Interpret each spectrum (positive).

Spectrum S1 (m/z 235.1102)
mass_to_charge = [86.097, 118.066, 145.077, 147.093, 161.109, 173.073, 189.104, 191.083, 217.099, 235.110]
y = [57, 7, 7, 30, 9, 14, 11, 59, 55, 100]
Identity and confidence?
[M+H]+ of C12H14N2O3; best candidate, uncertain: 4-(2-hydroxyethyl)-6,7-dimethyl-1H-quinoxaline-2,3-dione, Cc1cc2[nH]c(=O)c(=O)n(CCO)c2cc1C. This scan alone may not settle the call. Retention time: 4.3 min.
Peak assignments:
- 118.066 C8H8N+ (loss of C4H7NO3)
- 145.077 C9H9N2+ (loss of C3H6O3)
- 147.093 C9H11N2+ (loss of C3H4O3)
- 161.109 C10H13N2+ (loss of C2H2O3)
- 173.073 C10H9N2O+ (loss of C2H6O2)
- 189.104 C11H13N2O+ (loss of CH2O2)
- 191.083 C10H11N2O2+ (loss of C2H4O)
- 217.099 C12H13N2O2+ (loss of H2O)
- 235.110 precursor
Candidates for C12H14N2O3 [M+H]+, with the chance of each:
- 4-(2-hydroxyethyl)-6,7-dimethyl-1H-quinoxaline-2,3-dione, Cc1cc2[nH]c(=O)c(=O)n(CCO)c2cc1C, p=53%
- something else, p=47%

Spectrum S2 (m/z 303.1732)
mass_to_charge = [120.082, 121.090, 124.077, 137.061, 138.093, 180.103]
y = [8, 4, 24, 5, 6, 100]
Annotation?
Tentative formulas, best first: C17H23N2O3+ (score 0.13, explains 85%). Retention time: 4.6 min.

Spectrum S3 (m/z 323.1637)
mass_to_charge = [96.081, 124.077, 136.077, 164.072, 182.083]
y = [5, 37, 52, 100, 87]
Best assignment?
Ion formula probably C16H23N2O5+. This scan alone may not settle the call. Retention time: 4.2 min.
Peak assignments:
- 96.081 C6H10N+
- 124.077 C7H10NO+ (loss of C9H13NO4)
- 136.077 C8H10NO+ (loss of C8H13NO4)
- 164.072 C9H10NO2+ (loss of C7H13NO3)
- 182.083 C9H12NO3+ (loss of C7H11NO2)

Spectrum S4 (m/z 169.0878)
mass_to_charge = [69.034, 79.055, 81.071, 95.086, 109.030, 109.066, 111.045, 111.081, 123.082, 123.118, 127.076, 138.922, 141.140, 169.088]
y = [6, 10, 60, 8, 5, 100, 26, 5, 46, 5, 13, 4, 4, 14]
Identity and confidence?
Ion C9H13O3+, likely [M+H]+ of C9H12O3; structure open. This scan alone may not settle the call. Retention time: 4.7 min.
Peak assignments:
- 69.034 C4H5O+ (loss of C5H8O2)
- 79.055 C6H7+ (loss of C3H6O3)
- 81.071 C6H9+ (loss of C3H4O3)
- 95.086 C7H11+ (loss of C2H2O3)
- 109.030 C6H5O2+ (loss of C3H8O)
- 109.066 C7H9O+ (loss of C2H4O2)
- 111.045 C6H7O2+ (loss of C3H6O)
- 111.081 C7H11O+ (loss of C2H2O2)
- 123.082 C8H11O+ (loss of CH2O2)
- 127.076 C7H11O2+ (loss of C2H2O)
- 169.088 precursor
Candidates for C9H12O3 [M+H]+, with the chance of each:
- 3-methyl-2-(3-oxobutyl)-2H-furan-5-one, CC(=O)CCC1OC(=O)C=C1C, p=22%
- 3,5-dimethyl-5-(2-oxopropyl)furan-2-one, CC(=O)CC1(C)C=C(C)C(=O)O1, p=12%
- CC(=O)CCC1=C(C)COC1=O (in silico), p=4%
- something else, p=62%

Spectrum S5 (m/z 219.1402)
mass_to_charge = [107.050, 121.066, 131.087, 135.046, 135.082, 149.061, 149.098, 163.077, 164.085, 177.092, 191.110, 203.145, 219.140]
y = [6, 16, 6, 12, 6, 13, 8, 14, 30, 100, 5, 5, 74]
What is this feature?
Ion formula probably C14H19O2+. This scan alone may not settle the call. Retention time: 4.7 min.
Peak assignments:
- 107.050 C7H7O+ (loss of C7H12O)
- 121.066 C8H9O+ (loss of C6H10O)
- 131.087 C10H11+ (loss of C4H8O2)
- 135.046 C8H7O2+ (loss of C6H12)
- 135.082 C9H11O+ (loss of C5H8O)
- 149.061 C9H9O2+ (loss of C5H10)
- 149.098 C10H13O+ (loss of C4H6O)
- 163.077 C10H11O2+ (loss of C4H8)
- 177.092 C11H13O2+ (loss of C3H6)
- 219.140 precursor
Candidates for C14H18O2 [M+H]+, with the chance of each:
- 2,2,7,7-tetramethyl-3,6-dihydrofuro[3,2-g][1]benzofuran, CC1(C)Cc2ccc3c(c2O1)OC(C)(C)C3, p=10%
- 3,8-dimethyl-2,3,4,7,8,9-hexahydropyrano[2,3-g]chromene, CC1COc2cc3c(cc2C1)OCC(C)C3, p=4%
- 2,2-dimethyl-7-(2-methylprop-2-enoxy)-3H-1-benzofuran, C=C(C)COc1cccc2c1OC(C)(C)C2, p=3%
- something else, p=83%

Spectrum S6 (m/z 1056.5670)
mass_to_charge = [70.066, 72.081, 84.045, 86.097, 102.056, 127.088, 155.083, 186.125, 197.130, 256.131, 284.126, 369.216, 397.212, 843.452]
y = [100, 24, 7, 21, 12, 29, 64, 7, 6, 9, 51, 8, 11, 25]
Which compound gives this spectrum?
Ion formula probably C46H78N11O17+. Retention time: 4.5 min.
Peak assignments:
- 70.066 C4H8N+
- 72.081 C4H10N+
- 84.045 C4H6NO+
- 86.097 C5H12N+
- 102.056 C4H8NO2+
- 127.088 C6H11N2O+
- 155.083 C7H11N2O2+
- 197.130 C10H17N2O2+

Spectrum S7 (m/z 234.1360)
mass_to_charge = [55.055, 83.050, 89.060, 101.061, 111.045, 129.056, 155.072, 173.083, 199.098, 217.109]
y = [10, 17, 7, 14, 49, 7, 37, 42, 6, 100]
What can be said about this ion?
[M+NH4]+ of C10H16O5, probably Lactone G (AA-DEG), O=C1CCCCC(=O)OCCOCCO1. This scan alone may not settle the call. Retention time: 4.5 min.
Peak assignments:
- 55.055 C4H7+ (loss of C6H13NO5)
- 83.050 C5H7O+ (loss of C5H13NO4)
- 89.060 C4H9O2+ (loss of C6H11NO3)
- 101.061 C5H9O2+ (loss of C5H11NO3)
- 111.045 C6H7O2+ (loss of C4H13NO3)
- 129.056 C6H9O3+ (loss of C4H11NO2)
- 155.072 C8H11O3+ (loss of C2H9NO2)
- 173.083 C8H13O4+ (loss of C2H7NO)
- 199.098 C10H15O4+ (loss of H2O + NH3)
- 217.109 C10H17O5+ (loss of NH3)
Candidates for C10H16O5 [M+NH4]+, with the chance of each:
- Lactone G (AA-DEG), O=C1CCCCC(=O)OCCOCCO1, p=71%
- something else, p=29%

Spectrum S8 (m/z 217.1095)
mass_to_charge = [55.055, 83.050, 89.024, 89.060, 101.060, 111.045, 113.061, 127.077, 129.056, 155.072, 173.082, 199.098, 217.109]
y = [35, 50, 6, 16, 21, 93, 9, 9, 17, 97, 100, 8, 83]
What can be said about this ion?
[M+H]+ of C10H16O5; best candidate, uncertain: Lactone G (AA-DEG), O=C1CCCCC(=O)OCCOCCO1. Retention time: 4.5 min.
Peak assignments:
- 55.055 C4H7+ (loss of C6H10O5)
- 83.050 C5H7O+ (loss of C5H10O4)
- 89.024 C3H5O3+ (loss of C7H12O2)
- 89.060 C4H9O2+ (loss of C6H8O3)
- 101.060 C5H9O2+ (loss of C5H8O3)
- 111.045 C6H7O2+ (loss of C4H10O3)
- 113.061 C6H9O2+ (loss of C4H8O3)
- 127.077 C7H11O2+ (loss of C3H6O3)
- 129.056 C6H9O3+ (loss of C4H8O2)
- 155.072 C8H11O3+ (loss of C2H6O2)
- 173.082 C8H13O4+ (loss of C2H4O)
- 199.098 C10H15O4+ (loss of H2O)
- 217.109 precursor
Candidates, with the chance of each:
- Lactone G (AA-DEG), O=C1CCCCC(=O)OCCOCCO1 as [M+H]+, p=63%
- bis(2-hydroxyethyl) hexanedioate, O=C(CCCCC(=O)OCCO)OCCO as [M+H-H2O]+, p=7%
- 6-[2-(2-hydroxyethoxy)ethoxy]-6-oxohexanoic acid, O=C(O)CCCCC(=O)OCCOCCO as [M+H-H2O]+, p=6%
- something else, p=24%

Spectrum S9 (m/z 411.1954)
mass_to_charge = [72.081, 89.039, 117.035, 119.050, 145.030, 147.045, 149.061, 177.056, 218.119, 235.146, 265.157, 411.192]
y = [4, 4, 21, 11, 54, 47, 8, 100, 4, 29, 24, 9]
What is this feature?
[M+H]+ of C23H26N2O5; best candidate, uncertain: COc1cc(C=CC(=O)NCCCCNC(=O)C=Cc2ccc(O)cc2)ccc1O. This scan alone may not settle the call. Retention time: 4.8 min.
Peak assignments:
- 72.081 C4H10N+
- 89.039 C7H5+
- 117.035 C8H5O+
- 119.050 C8H7O+
- 145.030 C9H5O2+
- 147.045 C9H7O2+
- 149.061 C9H9O2+
- 177.056 C10H9O3+
- 218.119 C13H16NO2+ (loss of C10H11NO3)
- 411.192 precursor
Candidates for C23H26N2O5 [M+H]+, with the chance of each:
- COc1cc(C=CC(=O)NCCCCNC(=O)C=Cc2ccc(O)cc2)ccc1O, p=63%
- Coumaroyl feruloylputrescine, COc1cc(C=CC(=O)N(CCCCN)C(=O)C=Cc2ccc(O)cc2)ccc1O, p=3%
- something else, p=34%

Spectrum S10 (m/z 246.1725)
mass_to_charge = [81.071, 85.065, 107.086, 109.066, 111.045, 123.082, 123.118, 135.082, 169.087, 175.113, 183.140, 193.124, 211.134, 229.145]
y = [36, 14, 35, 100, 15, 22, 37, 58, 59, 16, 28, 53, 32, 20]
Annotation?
Ion formula probably C12H24NO4+. This ion alone may not settle the call. Retention time: 4.8 min.
Peak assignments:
- 81.071 C6H9+ (loss of C6H15NO4)
- 85.065 C5H9O+ (loss of C7H15NO3)
- 107.086 C8H11+ (loss of C4H13NO4)
- 109.066 C7H9O+ (loss of C5H15NO3)
- 111.045 C6H7O2+ (loss of C6H17NO2)
- 123.082 C8H11O+ (loss of C4H13NO3)
- 123.118 C9H15+ (loss of C3H9NO4)
- 135.082 C9H11O+ (loss of C3H13NO3)
- 169.087 C9H13O3+ (loss of C3H11NO)
- 175.113 C12H15O+ (loss of H9NO3)
- 183.140 C11H19O2+ (loss of CH5NO2)
- 193.124 C12H17O2+ (loss of 2 H2O + NH3)
- 211.134 C12H19O3+ (loss of H2O + NH3)
- 229.145 C12H21O4+ (loss of NH3)

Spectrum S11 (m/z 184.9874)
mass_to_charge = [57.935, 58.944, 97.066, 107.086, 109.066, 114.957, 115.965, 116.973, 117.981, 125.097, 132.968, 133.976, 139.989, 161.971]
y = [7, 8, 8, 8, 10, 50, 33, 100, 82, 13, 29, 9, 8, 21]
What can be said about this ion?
Reads as inorganic or metal-containing ion. Retention time: 4.6 min.

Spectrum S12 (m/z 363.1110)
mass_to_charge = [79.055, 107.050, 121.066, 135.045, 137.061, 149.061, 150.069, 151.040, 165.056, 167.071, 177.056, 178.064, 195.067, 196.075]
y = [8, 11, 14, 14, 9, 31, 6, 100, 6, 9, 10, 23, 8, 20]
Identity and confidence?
Ion C18H19O8+, likely [M+H]+ of C18H18O8; structure open. Retention time: 4.4 min.
Peak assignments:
- 79.055 C6H7+
- 107.050 C7H7O+
- 121.066 C8H9O+
- 135.045 C8H7O2+
- 137.061 C8H9O2+
- 149.061 C9H9O2+
- 151.040 C8H7O3+
- 165.056 C9H9O3+ (loss of C9H10O5)
- 167.071 C9H11O3+ (loss of C9H8O5)
- 177.056 C10H9O3+ (loss of C8H10O5)
- 195.067 C10H11O4+ (loss of C8H8O4)
Candidates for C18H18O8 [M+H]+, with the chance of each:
- COc1cc(C(=O)C(CO)Oc2ccc(C(=O)O)cc2OC)ccc1O (in silico), p=18%
- something else, p=82%

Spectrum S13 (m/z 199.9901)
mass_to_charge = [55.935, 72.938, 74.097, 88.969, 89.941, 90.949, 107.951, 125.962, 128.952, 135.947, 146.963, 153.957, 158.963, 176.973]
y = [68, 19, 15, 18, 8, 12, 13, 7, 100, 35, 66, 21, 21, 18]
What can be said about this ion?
Reads as inorganic or metal-containing ion. Retention time: 4.4 min.

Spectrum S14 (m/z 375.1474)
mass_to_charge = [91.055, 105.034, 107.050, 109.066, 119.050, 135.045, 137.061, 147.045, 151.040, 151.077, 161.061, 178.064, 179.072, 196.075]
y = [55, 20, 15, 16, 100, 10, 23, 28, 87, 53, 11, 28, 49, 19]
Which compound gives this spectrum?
Ion C20H23O7+, likely [M+H]+ of C20H22O7; structure open. Retention time: 4.7 min.
Peak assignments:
- 91.055 C7H7+
- 105.034 C7H5O+
- 107.050 C7H7O+
- 109.066 C7H9O+
- 119.050 C8H7O+
- 135.045 C8H7O2+
- 137.061 C8H9O2+
- 147.045 C9H7O2+
- 151.040 C8H7O3+
- 151.077 C9H11O2+
- 161.061 C10H9O2+
- 179.072 C10H11O3+ (loss of C10H12O4)

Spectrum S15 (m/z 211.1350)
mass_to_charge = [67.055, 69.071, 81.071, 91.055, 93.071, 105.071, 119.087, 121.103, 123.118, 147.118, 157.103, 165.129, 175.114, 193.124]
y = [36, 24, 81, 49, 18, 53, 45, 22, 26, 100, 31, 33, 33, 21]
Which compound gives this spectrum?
The ion is C12H19O3+. This scan alone may not settle the call. Retention time: 4.7 min.
Peak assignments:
- 67.055 C5H7+ (loss of C7H12O3)
- 69.071 C5H9+ (loss of C7H10O3)
- 81.071 C6H9+ (loss of C6H10O3)
- 91.055 C7H7+ (loss of C5H12O3)
- 93.071 C7H9+ (loss of C5H10O3)
- 105.071 C8H9+ (loss of C4H10O3)
- 119.087 C9H11+ (loss of C3H8O3)
- 121.103 C9H13+ (loss of C3H6O3)
- 123.118 C9H15+ (loss of C3H4O3)
- 147.118 C11H15+ (loss of CH2O2 + H2O)
- 157.103 C12H13+ (loss of 3 H2O)
- 165.129 C11H17O+ (loss of CH2O2)
- 175.114 C12H15O+ (loss of 2 H2O)
- 193.124 C12H17O2+ (loss of H2O)

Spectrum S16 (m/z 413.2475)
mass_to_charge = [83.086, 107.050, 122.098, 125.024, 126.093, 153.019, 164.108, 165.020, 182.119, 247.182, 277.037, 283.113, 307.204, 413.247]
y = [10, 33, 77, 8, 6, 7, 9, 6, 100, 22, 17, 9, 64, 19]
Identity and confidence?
Ion formula probably C24H33N2O4+. This scan alone may not settle the call. Retention time: 4.5 min.
Peak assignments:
- 83.086 C6H11+
- 107.050 C7H7O+
- 122.098 C8H12N+
- 125.024 C6H5O3+
- 126.093 C7H12NO+
- 153.019 C7H5O4+
- 164.108 C10H14NO+
- 165.020 C8H5O4+
- 182.119 C10H16NO2+
- 247.182 C15H23N2O+ (loss of C9H10O3)
- 413.247 precursor

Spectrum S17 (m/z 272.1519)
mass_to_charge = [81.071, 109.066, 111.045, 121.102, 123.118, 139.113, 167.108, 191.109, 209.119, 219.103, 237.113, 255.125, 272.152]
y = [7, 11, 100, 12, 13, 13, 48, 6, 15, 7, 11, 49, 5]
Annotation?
Ion formula probably C13H22NO5+. This scan alone may not settle the call. Retention time: 4.5 min.
Peak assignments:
- 81.071 C6H9+ (loss of C7H13NO5)
- 109.066 C7H9O+ (loss of C6H13NO4)
- 111.045 C6H7O2+ (loss of C7H15NO3)
- 121.102 C9H13+ (loss of C4H9NO5)
- 123.118 C9H15+ (loss of C4H7NO5)
- 139.113 C9H15O+ (loss of C4H7NO4)
- 167.108 C10H15O2+ (loss of C3H7NO3)
- 191.109 C12H15O2+ (loss of CH7NO3)
- 209.119 C12H17O3+ (loss of CH5NO2)
- 219.103 C13H15O3+ (loss of 2 H2O + NH3)
- 237.113 C13H17O4+ (loss of H2O + NH3)
- 255.125 C13H19O5+ (loss of NH3)
- 272.152 precursor

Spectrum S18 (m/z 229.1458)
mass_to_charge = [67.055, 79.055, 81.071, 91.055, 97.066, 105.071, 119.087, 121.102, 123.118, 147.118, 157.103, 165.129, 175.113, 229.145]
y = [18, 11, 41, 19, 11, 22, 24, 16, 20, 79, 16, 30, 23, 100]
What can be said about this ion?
The ion is C12H21O4+. This scan alone may not settle the call. Retention time: 4.7 min.
Peak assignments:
- 67.055 C5H7+ (loss of C7H14O4)
- 79.055 C6H7+ (loss of C6H14O4)
- 81.071 C6H9+ (loss of C6H12O4)
- 91.055 C7H7+ (loss of C5H14O4)
- 97.066 C6H9O+ (loss of C6H12O3)
- 105.071 C8H9+ (loss of C4H12O4)
- 119.087 C9H11+ (loss of C3H10O4)
- 121.102 C9H13+ (loss of C3H8O4)
- 123.118 C9H15+ (loss of C3H6O4)
- 147.118 C11H15+ (loss of CH6O4)
- 157.103 C12H13+ (loss of H8O4)
- 165.129 C11H17O+ (loss of CH2O2 + H2O)
- 175.113 C12H15O+ (loss of 3 H2O)
- 229.145 precursor

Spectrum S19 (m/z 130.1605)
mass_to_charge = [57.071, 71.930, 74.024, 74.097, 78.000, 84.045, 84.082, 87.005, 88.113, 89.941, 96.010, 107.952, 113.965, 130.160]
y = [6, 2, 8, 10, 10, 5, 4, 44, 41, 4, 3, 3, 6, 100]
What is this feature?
The ion is C8H20N+. This scan alone may not settle the call. Retention time: 4.4 min.

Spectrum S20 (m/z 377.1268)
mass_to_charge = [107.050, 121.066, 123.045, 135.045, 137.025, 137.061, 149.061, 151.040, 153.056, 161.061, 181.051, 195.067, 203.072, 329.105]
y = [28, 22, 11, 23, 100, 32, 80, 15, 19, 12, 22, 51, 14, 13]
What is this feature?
Ion C19H21O8+, likely [M+H]+ of C19H20O8; structure open. This scan alone may not settle the call. Retention time: 4.4 min.
Peak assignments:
- 107.050 C7H7O+
- 121.066 C8H9O+
- 123.045 C7H7O2+
- 135.045 C8H7O2+
- 137.025 C7H5O3+
- 137.061 C8H9O2+
- 149.061 C9H9O2+
- 151.040 C8H7O3+
- 153.056 C8H9O3+
- 161.061 C10H9O2+
- 181.051 C9H9O4+ (loss of C10H12O4)
- 195.067 C10H11O4+ (loss of C9H10O4)
- 203.072 C12H11O3+ (loss of C7H10O5)
- 329.105 C18H17O6+ (loss of CH4O2)

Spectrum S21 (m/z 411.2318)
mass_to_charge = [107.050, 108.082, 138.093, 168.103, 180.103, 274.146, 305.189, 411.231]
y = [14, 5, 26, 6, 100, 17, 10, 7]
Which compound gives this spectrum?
Ion C24H31N2O4+, likely [M+H]+ of C24H30N2O4; structure open. This scan alone may not settle the call. Retention time: 4.4 min.
Peak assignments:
- 107.050 C7H7O+
- 108.082 C7H10N+
- 138.093 C8H12NO+
- 168.103 C9H14NO2+
- 180.103 C10H14NO2+
- 274.146 C16H20NO3+ (loss of C8H11NO)
- 411.231 precursor

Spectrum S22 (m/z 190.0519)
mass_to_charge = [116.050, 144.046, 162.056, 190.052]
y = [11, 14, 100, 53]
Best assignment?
[M+H]+ of C10H7NO3; best candidate, uncertain: Kynurenic acid, O=C(O)c1cc(=O)c2ccccc2[nH]1. This scan alone may not settle the call. Retention time: 4.7 min.
Peak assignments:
- 116.050 C8H6N+ (loss of C2H2O3)
- 144.046 C9H6NO+ (loss of CH2O2)
- 162.056 C9H8NO2+ (loss of CO)
- 190.052 precursor
Candidates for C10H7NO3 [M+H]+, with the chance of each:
- Kynurenic acid, O=C(O)c1cc(=O)c2ccccc2[nH]1, p=60%
- 8-hydroxy-2-quinolinecarboxylic acid, O=C(O)c1ccc2cccc(O)c2n1, p=4%
- something else, p=36%

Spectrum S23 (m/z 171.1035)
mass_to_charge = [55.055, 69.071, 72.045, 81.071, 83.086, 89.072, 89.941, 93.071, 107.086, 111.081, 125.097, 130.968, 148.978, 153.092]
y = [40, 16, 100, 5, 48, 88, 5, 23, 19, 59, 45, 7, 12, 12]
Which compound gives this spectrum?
Ion C9H15O3+, likely [M+H]+ of C9H14O3; structure open. This scan alone may not settle the call. Retention time: 4.3 min.
Peak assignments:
- 55.055 C4H7+ (loss of C5H8O3)
- 69.071 C5H9+ (loss of C4H6O3)
- 81.071 C6H9+ (loss of C3H6O3)
- 83.086 C6H11+ (loss of C3H4O3)
- 93.071 C7H9+ (loss of C2H6O3)
- 107.086 C8H11+ (loss of CH2O2 + H2O)
- 111.081 C7H11O+ (loss of C2H4O2)
- 125.097 C8H13O+ (loss of CH2O2)
- 153.092 C9H13O2+ (loss of H2O)

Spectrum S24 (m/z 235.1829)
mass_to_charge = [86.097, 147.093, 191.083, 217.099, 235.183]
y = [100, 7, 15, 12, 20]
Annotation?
Ion C14H23N2O+, likely [M+H]+ of C14H22N2O; structure open. This scan alone may not settle the call. Retention time: 4.3 min.
Peak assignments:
- 86.097 C5H12N+ (loss of C9H11NO)
- 147.093 C9H11N2+ (loss of C5H12O)
- 235.183 precursor

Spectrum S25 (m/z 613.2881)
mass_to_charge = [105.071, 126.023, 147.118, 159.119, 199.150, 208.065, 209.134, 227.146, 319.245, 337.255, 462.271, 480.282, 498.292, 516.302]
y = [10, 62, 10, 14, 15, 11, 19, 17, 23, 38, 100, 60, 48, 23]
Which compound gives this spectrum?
[M+NH4]+ of C26H45NO10S2; a weak lead is 3-Sulfocholyltaurine, CC(CCC(=O)NCCS(=O)(=O)O)C1CCC2C3C(O)CC4CC(OS(=O)(=O)O)CCC4(C)C3CC(O)C12C or something close to it. Retention time: 4.7 min.
Peak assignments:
- 105.071 C8H9+
- 126.023 C2H8NO3S+
- 147.118 C11H15+
- 208.065 C7H14NO4S+
- 498.292 C23H48NO6S2+ (loss of C3HNO4)
- 516.302 C26H46NO7S+ (loss of H3NO3S)
Candidates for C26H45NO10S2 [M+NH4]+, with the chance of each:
- 3-Sulfocholyltaurine, CC(CCC(=O)NCCS(=O)(=O)O)C1CCC2C3C(O)CC4CC(OS(=O)(=O)O)CCC4(C)C3CC(O)C12C, p=26%
- CC(CCC(=O)NCCS(=O)(=O)O)C1CCC2C3C(OS(=O)(=O)O)CC4CC(O)CCC4(C)C3CC(O)C12C, p=16%
- something else, p=58%

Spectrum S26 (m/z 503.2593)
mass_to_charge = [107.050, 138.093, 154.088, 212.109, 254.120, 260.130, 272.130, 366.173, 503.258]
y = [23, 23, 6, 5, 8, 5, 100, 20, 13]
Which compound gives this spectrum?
Ion formula probably C30H35N2O5+. Retention time: 4.7 min.
Peak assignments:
- 107.050 C7H7O+
- 138.093 C8H12NO+
- 154.088 C8H12NO2+
- 212.109 C14H14NO+
- 254.120 C16H16NO2+
- 260.130 C15H18NO3+
- 272.130 C16H18NO3+
- 366.173 C22H24NO4+ (loss of C8H11NO)
- 503.258 precursor

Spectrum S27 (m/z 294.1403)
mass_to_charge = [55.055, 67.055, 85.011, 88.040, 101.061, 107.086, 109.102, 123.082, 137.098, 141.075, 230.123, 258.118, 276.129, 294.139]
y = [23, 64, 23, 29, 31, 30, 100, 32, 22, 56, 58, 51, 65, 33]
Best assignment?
Ion C12H24NO5S+, likely [M+H]+ of C12H23NO5S; structure open. This scan alone may not settle the call. Retention time: 4.4 min.
Peak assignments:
- 55.055 C4H7+
- 67.055 C5H7+
- 85.011 C4H5S+
- 88.040 C3H6NO2+
- 101.061 C5H9O2+ (loss of C7H15NO3S)
- 107.086 C8H11+ (loss of C4H13NO5S)
- 109.102 C8H13+ (loss of C4H11NO5S)
- 123.082 C8H11O+ (loss of C4H13NO4S)
- 137.098 C9H13O+ (loss of C3H11NO4S)
- 141.075 C8H13S+ (loss of C4H11NO5)
- 230.123 C11H20NO2S+ (loss of CH2O2 + H2O)
- 258.118 C12H20NO3S+ (loss of 2 H2O)
- 276.129 C12H22NO4S+ (loss of H2O)
- 294.139 precursor

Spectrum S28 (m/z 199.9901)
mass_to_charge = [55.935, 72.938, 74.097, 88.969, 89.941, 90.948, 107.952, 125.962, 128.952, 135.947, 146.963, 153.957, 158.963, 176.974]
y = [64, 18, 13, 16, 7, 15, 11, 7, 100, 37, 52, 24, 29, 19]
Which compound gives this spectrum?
Reads as inorganic or metal-containing ion. Retention time: 4.8 min.

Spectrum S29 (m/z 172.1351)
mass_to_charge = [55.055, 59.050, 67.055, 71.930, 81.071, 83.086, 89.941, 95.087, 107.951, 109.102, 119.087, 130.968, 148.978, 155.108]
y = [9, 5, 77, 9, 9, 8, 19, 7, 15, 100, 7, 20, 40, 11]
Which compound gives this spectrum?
Ion C9H18NO2+, likely [M+NH4]+ of C9H14O2; structure open. This scan alone may not settle the call. Retention time: 4.3 min.
Peak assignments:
- 55.055 C4H7+ (loss of C5H11NO2)
- 59.050 C3H7O+ (loss of C6H11NO)
- 67.055 C5H7+ (loss of C4H11NO2)
- 81.071 C6H9+ (loss of C3H9NO2)
- 83.086 C6H11+ (loss of C3H7NO2)
- 95.087 C7H11+ (loss of C2H7NO2)
- 109.102 C8H13+ (loss of CH5NO2)
- 119.087 C9H11+ (loss of 2 H2O + NH3)
- 155.108 C9H15O2+ (loss of NH3)

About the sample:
Species: Mus musculus
MS platform: Q Exactive
Data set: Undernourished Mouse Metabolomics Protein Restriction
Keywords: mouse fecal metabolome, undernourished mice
